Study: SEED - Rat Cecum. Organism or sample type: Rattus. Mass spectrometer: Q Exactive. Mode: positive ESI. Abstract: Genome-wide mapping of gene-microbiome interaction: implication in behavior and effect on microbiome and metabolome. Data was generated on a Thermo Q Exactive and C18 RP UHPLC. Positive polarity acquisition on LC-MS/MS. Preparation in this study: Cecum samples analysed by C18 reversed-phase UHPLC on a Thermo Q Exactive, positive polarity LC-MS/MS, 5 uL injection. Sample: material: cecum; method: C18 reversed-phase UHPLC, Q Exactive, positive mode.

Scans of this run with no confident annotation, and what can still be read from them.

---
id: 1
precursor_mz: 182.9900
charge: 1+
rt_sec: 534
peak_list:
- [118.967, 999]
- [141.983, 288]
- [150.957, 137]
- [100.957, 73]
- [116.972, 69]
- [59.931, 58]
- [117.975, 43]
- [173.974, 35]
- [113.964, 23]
Likely inorganic or metal-containing ion.

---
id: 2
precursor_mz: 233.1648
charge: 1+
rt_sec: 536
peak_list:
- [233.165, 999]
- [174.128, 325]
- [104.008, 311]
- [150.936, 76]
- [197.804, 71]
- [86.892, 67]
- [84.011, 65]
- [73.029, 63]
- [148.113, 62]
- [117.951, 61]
Ion formula C14H21N2O+; adduct and structure open. This scan alone may not settle the call.

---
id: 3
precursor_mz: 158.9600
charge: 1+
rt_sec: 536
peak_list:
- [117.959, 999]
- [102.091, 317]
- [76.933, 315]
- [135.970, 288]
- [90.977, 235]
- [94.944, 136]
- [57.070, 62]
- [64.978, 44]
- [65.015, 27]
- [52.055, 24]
Likely inorganic or metal-containing ion.

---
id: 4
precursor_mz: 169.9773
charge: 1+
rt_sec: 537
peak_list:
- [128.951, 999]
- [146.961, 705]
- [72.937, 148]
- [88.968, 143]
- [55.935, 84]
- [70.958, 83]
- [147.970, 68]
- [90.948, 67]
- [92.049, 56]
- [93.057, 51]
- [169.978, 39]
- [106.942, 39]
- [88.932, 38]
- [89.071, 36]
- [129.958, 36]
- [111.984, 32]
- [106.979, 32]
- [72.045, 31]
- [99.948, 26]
Likely inorganic or metal-containing ion.

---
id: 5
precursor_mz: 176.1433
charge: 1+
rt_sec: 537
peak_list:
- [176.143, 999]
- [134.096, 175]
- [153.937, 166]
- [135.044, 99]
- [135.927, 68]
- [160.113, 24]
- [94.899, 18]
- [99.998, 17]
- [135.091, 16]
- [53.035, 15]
Ion formula C12H18N+; adduct and structure open. This scan alone may not settle the call.

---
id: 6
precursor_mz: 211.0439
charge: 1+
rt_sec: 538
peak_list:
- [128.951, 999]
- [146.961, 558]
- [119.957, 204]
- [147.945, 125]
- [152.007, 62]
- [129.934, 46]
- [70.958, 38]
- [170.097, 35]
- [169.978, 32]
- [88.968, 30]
Likely inorganic or metal-containing ion.

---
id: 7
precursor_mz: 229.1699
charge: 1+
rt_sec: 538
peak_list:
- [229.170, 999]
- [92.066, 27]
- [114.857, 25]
Tentative composition C15H21N2+. This scan alone may not settle the call.

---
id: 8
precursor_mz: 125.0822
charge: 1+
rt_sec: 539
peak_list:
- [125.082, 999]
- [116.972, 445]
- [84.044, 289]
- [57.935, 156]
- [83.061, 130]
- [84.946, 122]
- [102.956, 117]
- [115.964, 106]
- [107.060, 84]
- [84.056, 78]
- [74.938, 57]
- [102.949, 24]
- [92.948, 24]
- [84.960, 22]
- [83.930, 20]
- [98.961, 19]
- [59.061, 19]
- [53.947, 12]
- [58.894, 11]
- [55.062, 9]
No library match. Formula: undetermined. By mass alone: 84.044 C4H6NO+, 83.061 C4H7N2+. Commonly read as 84.044 (glutamate or glutamine fragment), though other structures fit.
